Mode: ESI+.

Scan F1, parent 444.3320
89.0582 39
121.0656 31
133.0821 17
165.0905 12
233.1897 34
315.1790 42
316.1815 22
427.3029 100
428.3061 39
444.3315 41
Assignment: Likely CC(C)(C)CC(C)(C)c1ccc(OCCOCCOCCOCCOCCO)cc1 (C24H42O6, [M+NH4]+). Class: Benzene and substituted derivatives. It comes off at 454 s.
Fragment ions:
- 444.3315 = C24H46NO6+ precursor
- 427.3029 = C24H43O6+ (NH3 lost)
- 315.1790 = C16H27O6+
- 233.1897 = C16H25O+
- 165.0905 = C10H13O2+
- 121.0656 = C8H9O+
Candidates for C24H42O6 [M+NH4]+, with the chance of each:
- 0.72 CC(C)(C)CC(C)(C)c1ccc(OCCOCCOCCOCCOCCO)cc1
- 0.05 CCCCCC(C)(C)c1ccc(OCCOCCOCCOCCOCCO)cc1
- 0.23 other

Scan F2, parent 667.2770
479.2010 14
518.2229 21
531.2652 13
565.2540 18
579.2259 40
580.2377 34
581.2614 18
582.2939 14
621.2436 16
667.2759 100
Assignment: No formula scored well. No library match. It comes off at 571 s.

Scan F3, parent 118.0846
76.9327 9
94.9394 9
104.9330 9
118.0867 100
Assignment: Ion formula probably C5H12NO2+. It comes off at 638 s.

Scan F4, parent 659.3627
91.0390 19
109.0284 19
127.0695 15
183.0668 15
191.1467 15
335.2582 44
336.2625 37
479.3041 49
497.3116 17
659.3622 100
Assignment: Ion formula probably C33H55O13+. It comes off at 376 s.

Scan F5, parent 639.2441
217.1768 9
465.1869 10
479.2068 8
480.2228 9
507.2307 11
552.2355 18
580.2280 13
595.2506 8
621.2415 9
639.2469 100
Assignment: Ion formula probably C35H35N4O8+. The call may need more than this one scan. It comes off at 513 s.
Fragment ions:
- 639.2469 = C35H35N4O8+ precursor
- 595.2506 = C34H35N4O6+ (CO2 lost)
- 507.2307 = C32H31N2O4+

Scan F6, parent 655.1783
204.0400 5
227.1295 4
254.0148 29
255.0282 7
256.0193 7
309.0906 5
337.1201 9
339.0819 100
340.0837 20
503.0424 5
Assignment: Ion formula probably C34H32NaO12+. This ion alone may not settle the call. It comes off at 305 s.
Fragment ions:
- 309.0906 = C22H13O2+

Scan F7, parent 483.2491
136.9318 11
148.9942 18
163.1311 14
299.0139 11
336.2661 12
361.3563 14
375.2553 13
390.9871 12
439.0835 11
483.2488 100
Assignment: Ion formula probably C23H41NaO7P+. This ion alone may not settle the call. It comes off at 443 s.

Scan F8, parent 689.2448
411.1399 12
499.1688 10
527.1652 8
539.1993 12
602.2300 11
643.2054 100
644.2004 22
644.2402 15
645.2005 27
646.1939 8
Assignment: Precursor loses C2H6O to 643.2054. Candidate ion formulas, none certain: C38H38N2NaO9+ (96% of fragment height). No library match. It comes off at 464 s.

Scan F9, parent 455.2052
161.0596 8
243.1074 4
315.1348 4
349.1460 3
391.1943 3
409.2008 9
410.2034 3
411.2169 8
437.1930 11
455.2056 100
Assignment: Ion formula probably C26H31O7+. It comes off at 348 s.
Fragment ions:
- 455.2056 = C26H31O7+ precursor
- 437.1930 = C26H29O6+ (H2O lost)
- 411.2169 = C25H31O5+ (CO2 lost)
- 409.2008 = C25H29O5+ (CH2O2 lost)
- 161.0596 = C10H9O2+

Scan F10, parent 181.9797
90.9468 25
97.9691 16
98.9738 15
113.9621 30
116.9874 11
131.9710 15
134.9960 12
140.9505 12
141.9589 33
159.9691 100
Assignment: Likely inorganic or metal-containing ion. A better scan would help confirm this. It comes off at 883 s.

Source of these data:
Organism: Citrus medica
Acquired on: maXis 4G
Extract: ethanol
Strain: Citron
Material: leaf
Study: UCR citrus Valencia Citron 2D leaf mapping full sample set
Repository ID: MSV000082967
